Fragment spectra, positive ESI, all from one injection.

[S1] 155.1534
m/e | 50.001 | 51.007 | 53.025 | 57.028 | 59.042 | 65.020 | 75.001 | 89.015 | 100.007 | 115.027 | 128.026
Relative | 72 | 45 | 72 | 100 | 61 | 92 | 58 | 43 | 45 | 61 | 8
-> Tentative composition C9H19N2+. A better scan would help confirm this. Much of the strong signal is not assigned to this ion. tR 1.0 min.

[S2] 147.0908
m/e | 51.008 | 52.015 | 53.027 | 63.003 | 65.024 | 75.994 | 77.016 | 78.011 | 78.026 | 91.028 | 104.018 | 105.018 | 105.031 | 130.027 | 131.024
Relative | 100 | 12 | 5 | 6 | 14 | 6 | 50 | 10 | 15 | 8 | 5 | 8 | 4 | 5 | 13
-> Tentative composition C9H11N2+. Another ion of the same compound would help confirm this. Much of the strong signal is not assigned to this ion. tR 1.0 min.

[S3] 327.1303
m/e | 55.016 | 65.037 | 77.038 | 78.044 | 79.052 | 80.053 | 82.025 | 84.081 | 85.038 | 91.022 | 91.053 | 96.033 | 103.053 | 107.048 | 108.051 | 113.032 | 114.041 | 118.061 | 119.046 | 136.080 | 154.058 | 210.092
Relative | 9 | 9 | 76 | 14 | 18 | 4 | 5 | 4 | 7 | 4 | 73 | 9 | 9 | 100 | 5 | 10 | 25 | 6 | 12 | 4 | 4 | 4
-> Likely O=C1NC(Cc2ccc(O)cc2)C(=O)NC1Cc1ccc(O)cc1 or a close isomer (C18H18N2O4, [M+H]+). Class: Carboxylic acids and derivatives. Confidence 0.74. tR 1.0 min.
Possible structures for C18H18N2O4 [M+H]+ (probability): O=C1NC(Cc2ccc(O)cc2)C(=O)NC1Cc1ccc(O)cc1 0.74; 3,6-bis[(2-hydroxyphenyl)methyl]piperazine-2,5-dione, O=C1NC(Cc2ccccc2O)C(=O)NC1Cc1ccccc1O 0.04; other 0.22
Annotated peaks: 77.038: C6H5+; 79.052: C6H7+; 84.081: C5H10N+; 91.053: C7H7+; 103.053: C8H7+; 107.048: C7H7O+; 119.046: C3H7N2O3+; 210.092: C14H12NO+

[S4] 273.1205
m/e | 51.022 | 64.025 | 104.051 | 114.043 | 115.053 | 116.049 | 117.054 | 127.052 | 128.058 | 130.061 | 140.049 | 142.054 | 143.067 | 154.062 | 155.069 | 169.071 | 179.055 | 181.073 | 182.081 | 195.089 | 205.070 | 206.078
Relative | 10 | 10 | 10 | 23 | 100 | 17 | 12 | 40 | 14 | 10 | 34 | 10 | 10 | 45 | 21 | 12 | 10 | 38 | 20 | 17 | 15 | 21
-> C15H17N2O3+; most likely C15H16N2O3 as [M+H]+. No structure assigned. Confidence 0.88. tR 1.0 min.
Possible structures for C15H16N2O3 [M+H]+ (probability): OCC(O)C(O)Cc1nccc2c1[nH]c1ccccc12 (in silico) 0.11; 4-(9H-Pyrido[3,4-b]indol-1-yl)-1,2,4-butanetriol, OCC(O)CC(O)c1nccc2c1[nH]c1ccccc12 0.03; other 0.86
Annotated peaks: 51.022: C4H3+; 115.053: C9H7+; 116.049: C8H6N+; 117.054: C5H9O3+; 140.049: C10H6N+; 155.069: C8H11O3+; 182.081: C9H12NO3+ (loss of C6H5N); 195.089: C13H11N2+ (loss of C2H6O3)

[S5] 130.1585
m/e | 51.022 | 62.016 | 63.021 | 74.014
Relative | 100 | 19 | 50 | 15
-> Composition C8H20N+; not identified further. tR 1.0 min.

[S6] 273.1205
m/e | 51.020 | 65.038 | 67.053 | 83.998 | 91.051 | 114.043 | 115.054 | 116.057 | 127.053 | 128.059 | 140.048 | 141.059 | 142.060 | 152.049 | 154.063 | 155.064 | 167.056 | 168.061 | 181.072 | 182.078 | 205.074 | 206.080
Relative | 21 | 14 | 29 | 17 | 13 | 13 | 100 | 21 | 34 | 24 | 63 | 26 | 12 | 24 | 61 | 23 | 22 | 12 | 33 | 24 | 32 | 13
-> C15H17N2O3+; most likely C15H16N2O3 as [M+H]+. No structure assigned. Confidence 0.89. tR 1.1 min.
Possible structures for C15H16N2O3 [M+H]+ (probability): OCC(O)C(O)Cc1nccc2c1[nH]c1ccccc12 (in silico) 0.11; 4-(9H-Pyrido[3,4-b]indol-1-yl)-1,2,4-butanetriol, OCC(O)CC(O)c1nccc2c1[nH]c1ccccc12 0.03; other 0.86
Annotated peaks: 65.038: C5H5+; 67.053: C5H7+; 91.051: C2H7N2O2+; 115.054: C9H7+; 127.053: C10H7+; 140.048: C10H6N+; 152.049: C11H6N+; 154.063: C11H8N+; 205.074: C14H9N2+ (loss of CH8O3)

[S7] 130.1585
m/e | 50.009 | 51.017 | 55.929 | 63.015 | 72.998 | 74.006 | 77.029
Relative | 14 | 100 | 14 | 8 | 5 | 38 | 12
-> Tentative composition C8H20N+. Much of the strong signal is not assigned to this ion. tR 1.1 min.

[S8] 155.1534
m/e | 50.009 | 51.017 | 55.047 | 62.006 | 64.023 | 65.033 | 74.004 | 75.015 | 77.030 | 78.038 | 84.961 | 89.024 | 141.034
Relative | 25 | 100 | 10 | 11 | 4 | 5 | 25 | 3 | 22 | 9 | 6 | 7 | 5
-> Composition C9H19N2+; not identified further. A better scan would help confirm this. Much of the strong signal is not assigned to this ion. tR 1.1 min.

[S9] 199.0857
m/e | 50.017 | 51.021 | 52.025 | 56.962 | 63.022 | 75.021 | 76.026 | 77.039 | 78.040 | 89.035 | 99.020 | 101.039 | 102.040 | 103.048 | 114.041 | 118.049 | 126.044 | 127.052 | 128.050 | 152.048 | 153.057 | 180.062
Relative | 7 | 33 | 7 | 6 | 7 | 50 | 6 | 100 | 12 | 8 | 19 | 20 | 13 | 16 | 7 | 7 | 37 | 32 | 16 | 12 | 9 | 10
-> Composition C12H11N2O+; not identified further. Another ion of the same compound would help confirm this. Much of the strong signal is not assigned to this ion. tR 1.1 min.

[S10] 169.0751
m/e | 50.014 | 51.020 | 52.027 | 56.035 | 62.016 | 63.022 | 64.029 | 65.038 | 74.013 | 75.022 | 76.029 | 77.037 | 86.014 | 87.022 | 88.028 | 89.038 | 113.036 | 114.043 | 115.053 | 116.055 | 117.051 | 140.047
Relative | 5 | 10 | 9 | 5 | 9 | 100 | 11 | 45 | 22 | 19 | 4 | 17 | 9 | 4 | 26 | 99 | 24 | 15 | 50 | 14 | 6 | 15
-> Tentatively Norharman, c1ccc2c(c1)[nH]c1cnccc12 (C11H8N2, [M+H]+). Confidence 0.53. tR 1.1 min.
Possible structures for C11H8N2 [M+H]+ (probability): Norharman, c1ccc2c(c1)[nH]c1cnccc12 0.53; C1=Cc2c[nH]c3cccc(c23)C=N1 0.04; other 0.43
Annotated peaks: 63.022: C5H3+; 65.038: C5H5+; 77.037: C6H5+ (loss of C5H4N2); 89.038: C7H5+ (loss of C4H4N2); 115.053: C9H7+ (loss of C2H2N2)

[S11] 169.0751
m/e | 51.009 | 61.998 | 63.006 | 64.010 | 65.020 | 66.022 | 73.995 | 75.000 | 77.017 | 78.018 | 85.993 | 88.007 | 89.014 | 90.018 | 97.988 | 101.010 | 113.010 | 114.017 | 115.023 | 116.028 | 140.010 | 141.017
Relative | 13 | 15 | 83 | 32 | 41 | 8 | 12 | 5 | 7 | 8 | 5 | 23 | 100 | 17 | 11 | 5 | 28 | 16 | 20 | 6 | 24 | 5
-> Composition C11H9N2+; not identified further. A better scan would help confirm this. Much of the strong signal is not assigned to this ion. tR 1.1 min.

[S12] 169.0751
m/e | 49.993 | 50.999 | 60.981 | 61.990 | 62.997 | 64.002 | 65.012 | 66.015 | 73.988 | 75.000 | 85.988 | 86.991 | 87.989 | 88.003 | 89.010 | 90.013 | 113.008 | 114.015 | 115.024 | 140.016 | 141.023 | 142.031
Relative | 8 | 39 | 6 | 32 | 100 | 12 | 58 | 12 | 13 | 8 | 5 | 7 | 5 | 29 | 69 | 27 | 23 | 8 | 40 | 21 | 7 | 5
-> Composition C11H9N2+; not identified further. A better scan would help confirm this. Much of the strong signal is not assigned to this ion. tR 1.1 min.

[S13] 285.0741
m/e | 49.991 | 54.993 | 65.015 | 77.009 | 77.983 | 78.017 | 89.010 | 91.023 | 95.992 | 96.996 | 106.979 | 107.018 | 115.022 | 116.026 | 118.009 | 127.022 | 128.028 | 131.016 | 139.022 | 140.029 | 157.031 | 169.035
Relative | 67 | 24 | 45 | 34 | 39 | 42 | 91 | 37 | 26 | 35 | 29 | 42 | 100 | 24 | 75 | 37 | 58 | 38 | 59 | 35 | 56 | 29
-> Composition C16H13O5+; not identified further. A better scan would help confirm this. Much of the strong signal is not assigned to this ion. tR 1.1 min.

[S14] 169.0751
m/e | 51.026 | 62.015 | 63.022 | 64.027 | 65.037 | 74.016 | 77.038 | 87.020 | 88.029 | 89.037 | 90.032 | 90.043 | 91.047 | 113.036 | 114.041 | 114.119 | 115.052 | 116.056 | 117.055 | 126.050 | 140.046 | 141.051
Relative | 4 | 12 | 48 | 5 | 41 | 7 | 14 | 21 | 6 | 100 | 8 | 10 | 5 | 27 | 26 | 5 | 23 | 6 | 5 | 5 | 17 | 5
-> C11H9N2+; most likely C11H8N2 as [M+H]+. No structure assigned. A better scan would help confirm this. Confidence 0.93. tR 1.2 min.
Possible structures for C11H8N2 [M+H]+ (probability): Norharman, c1ccc2c(c1)[nH]c1cnccc12 0.18; C1=Cc2c[nH]c3cccc(c23)C=N1 0.07; other 0.75
Annotated peaks: 63.022: C5H3+; 65.037: C5H5+; 77.038: C6H5+ (loss of C5H4N2); 89.037: C7H5+ (loss of C4H4N2); 90.032: C6H4N+ (loss of C5H5N)

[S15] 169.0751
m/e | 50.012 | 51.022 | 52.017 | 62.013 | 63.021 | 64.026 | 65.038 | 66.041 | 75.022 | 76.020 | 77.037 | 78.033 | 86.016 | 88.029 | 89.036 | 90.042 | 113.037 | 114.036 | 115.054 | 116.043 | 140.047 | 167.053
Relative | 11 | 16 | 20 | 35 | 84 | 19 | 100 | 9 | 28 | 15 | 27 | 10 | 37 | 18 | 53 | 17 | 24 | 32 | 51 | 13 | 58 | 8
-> Tentatively Norharman, c1ccc2c(c1)[nH]c1cnccc12 (C11H8N2, [M+H]+). Confidence 0.51. tR 1.2 min.
Possible structures for C11H8N2 [M+H]+ (probability): Norharman, c1ccc2c(c1)[nH]c1cnccc12 0.51; C1=Cc2c[nH]c3cccc(c23)C=N1 0.04; other 0.45
Annotated peaks: 51.022: C4H3+; 52.017: C3H2N+; 63.021: C5H3+; 65.038: C5H5+; 77.037: C6H5+ (loss of C5H4N2); 78.033: C5H4N+ (loss of C6H5N); 113.037: C9H5+ (loss of C2H4N2); 115.054: C9H7+ (loss of C2H2N2)

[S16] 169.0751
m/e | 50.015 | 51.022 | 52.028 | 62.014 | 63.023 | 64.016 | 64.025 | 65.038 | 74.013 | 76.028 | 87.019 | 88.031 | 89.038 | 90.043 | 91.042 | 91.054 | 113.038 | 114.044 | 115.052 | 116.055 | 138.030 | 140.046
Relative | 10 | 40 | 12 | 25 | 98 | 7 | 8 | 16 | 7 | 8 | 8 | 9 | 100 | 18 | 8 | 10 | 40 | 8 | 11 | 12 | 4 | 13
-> Tentatively Norharman, c1ccc2c(c1)[nH]c1cnccc12 (C11H8N2, [M+H]+). Confidence 0.52. tR 1.2 min.
Possible structures for C11H8N2 [M+H]+ (probability): Norharman, c1ccc2c(c1)[nH]c1cnccc12 0.52; C1=Cc2c[nH]c3cccc(c23)C=N1 0.04; other 0.44
Annotated peaks: 51.022: C4H3+; 63.023: C5H3+; 65.038: C5H5+; 89.038: C7H5+ (loss of C4H4N2); 91.054: C7H7+ (loss of C4H2N2); 113.038: C9H5+ (loss of C2H4N2)

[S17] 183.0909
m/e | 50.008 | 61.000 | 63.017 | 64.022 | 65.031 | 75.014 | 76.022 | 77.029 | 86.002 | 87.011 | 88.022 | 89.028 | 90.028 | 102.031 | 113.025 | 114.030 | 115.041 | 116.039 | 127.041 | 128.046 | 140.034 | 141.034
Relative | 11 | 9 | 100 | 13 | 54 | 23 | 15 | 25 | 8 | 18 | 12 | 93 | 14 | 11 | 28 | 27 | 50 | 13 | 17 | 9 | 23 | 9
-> Tentative composition C12H11N2+. A better scan would help confirm this. Much of the strong signal is not assigned to this ion. tR 1.2 min.

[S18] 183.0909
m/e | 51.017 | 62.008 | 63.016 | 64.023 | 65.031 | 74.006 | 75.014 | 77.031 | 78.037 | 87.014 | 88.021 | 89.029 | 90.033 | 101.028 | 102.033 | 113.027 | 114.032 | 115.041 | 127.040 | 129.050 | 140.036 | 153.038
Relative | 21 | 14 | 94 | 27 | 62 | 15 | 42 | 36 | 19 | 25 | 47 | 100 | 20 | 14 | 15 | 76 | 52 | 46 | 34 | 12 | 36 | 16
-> Tentative composition C12H11N2+. A better scan would help confirm this. Much of the strong signal is not assigned to this ion. tR 1.2 min.

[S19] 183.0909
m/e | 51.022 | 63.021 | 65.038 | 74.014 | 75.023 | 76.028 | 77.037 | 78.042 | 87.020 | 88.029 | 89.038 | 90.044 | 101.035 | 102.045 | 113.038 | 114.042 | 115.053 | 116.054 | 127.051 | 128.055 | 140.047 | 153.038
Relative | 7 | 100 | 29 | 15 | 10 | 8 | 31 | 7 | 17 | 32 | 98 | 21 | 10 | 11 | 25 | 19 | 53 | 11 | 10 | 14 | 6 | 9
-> Tentatively Harman, Cc1nccc2c1[nH]c1ccccc12 (C12H10N2, [M+H]+). Confidence 0.53. tR 1.2 min.
Possible structures for C12H10N2 [M+H]+ (probability): Harman, Cc1nccc2c1[nH]c1ccccc12 0.53; Marinoquinoline A, Cc1nc2ccccc2c2cc[nH]c12 0.03; other 0.44
Annotated peaks: 51.022: C4H3+; 63.021: C5H3+; 65.038: C5H5+; 77.037: C6H5+; 89.038: C7H5+ (loss of C5H6N2); 113.038: C9H5+ (loss of C3H6N2); 115.053: C9H7+ (loss of C3H4N2)

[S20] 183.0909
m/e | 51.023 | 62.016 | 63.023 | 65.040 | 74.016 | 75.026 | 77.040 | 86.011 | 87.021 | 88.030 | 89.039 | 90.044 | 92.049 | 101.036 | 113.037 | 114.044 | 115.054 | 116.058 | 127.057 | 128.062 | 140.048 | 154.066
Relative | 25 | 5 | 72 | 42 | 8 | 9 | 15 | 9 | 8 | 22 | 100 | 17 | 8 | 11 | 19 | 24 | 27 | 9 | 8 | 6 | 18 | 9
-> Tentatively Harman, Cc1nccc2c1[nH]c1ccccc12 (C12H10N2, [M+H]+). Confidence 0.53. tR 1.2 min.
Possible structures for C12H10N2 [M+H]+ (probability): Harman, Cc1nccc2c1[nH]c1ccccc12 0.53; Marinoquinoline A, Cc1nc2ccccc2c2cc[nH]c12 0.03; other 0.44
Annotated peaks: 51.023: C4H3+; 63.023: C5H3+; 65.040: C5H5+; 89.039: C7H5+ (loss of C5H6N2); 92.049: C6H6N+ (loss of C6H5N); 113.037: C9H5+ (loss of C3H6N2); 115.054: C9H7+ (loss of C3H4N2); 140.048: C10H6N+ (loss of C2H5N); 154.066: C11H8N+ (loss of CH3N)

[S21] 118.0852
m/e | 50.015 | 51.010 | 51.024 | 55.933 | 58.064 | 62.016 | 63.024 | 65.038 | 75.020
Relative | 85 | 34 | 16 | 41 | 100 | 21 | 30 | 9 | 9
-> Tentative composition C5H12NO2+. Confidence 0.56. tR 1.2 min.
Annotated peaks: 51.024: C4H3+ (loss of CH9NO2); 58.064: C3H8N+ (loss of C2H4O2); 65.038: C5H5+ (loss of 2 H2O + NH3)

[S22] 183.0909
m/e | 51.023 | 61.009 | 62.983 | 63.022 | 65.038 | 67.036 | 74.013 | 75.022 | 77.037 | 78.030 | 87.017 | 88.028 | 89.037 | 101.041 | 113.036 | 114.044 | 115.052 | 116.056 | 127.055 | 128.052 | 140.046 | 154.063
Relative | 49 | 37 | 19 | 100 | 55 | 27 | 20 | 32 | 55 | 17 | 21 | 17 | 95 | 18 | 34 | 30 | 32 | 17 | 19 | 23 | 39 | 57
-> C12H11N2+; most likely C12H10N2 as [M+H]+. No structure assigned. A better scan would help confirm this. Confidence 0.92. tR 1.2 min.
Annotated peaks: 51.023: C4H3+; 63.022: C5H3+; 65.038: C5H5+; 77.037: C6H5+; 89.037: C7H5+ (loss of C5H6N2); 127.055: C10H7+ (loss of C2H4N2); 154.063: C11H8N+ (loss of CH3N)

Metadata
Sample origin: Antarctic bacteria
MS platform: Agilent QTOF
Medium: ISP2
Dataset: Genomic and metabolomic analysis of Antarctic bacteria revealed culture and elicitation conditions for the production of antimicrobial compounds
